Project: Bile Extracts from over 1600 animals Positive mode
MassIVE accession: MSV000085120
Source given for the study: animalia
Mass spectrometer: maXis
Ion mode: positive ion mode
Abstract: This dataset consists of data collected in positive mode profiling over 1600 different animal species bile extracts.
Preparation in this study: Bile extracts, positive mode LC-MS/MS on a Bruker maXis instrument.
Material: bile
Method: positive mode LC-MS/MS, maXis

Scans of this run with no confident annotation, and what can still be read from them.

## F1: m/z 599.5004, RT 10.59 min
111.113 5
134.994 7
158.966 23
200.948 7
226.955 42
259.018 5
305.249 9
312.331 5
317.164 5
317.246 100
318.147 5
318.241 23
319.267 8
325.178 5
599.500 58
Ion C37H68NaO4+, likely [M+Na]+ of C37H68O4; structure open. This scan alone may not settle the call. (p = 0.86).
Fragment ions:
305.249 C20H33O2+
599.500 C37H68NaO4+ (precursor)
Ranked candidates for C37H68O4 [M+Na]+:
9-[(9Z,12Z)-octadeca-9,12-dienoyl]oxynonadecanoic acid, CCCCCC=CCC=CCCCCCCCC(=O)OC(CCCCCCCCCC)CCCCCCCC(=O)O, p=23%
CCCCCCCCC=CCCCCCCCCC(=O)OC(CC=CCCCCCCCC(=O)O)CCCCCC, p=3%
CCCCCC=CCC=CCCCCCCCC(=O)OC(CCCCCCC)CCCCCCCCCCC(=O)O (in silico), p=3%
none of these, p=71%

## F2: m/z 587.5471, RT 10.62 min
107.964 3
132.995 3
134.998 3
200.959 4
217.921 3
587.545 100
Reads as inorganic or metal-containing ion. This scan alone may not settle the call. (p = 0.78)

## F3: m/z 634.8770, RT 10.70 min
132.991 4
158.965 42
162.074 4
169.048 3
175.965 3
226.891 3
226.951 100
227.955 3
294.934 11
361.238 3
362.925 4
Reads as inorganic or metal-containing ion. (p = 0.80)
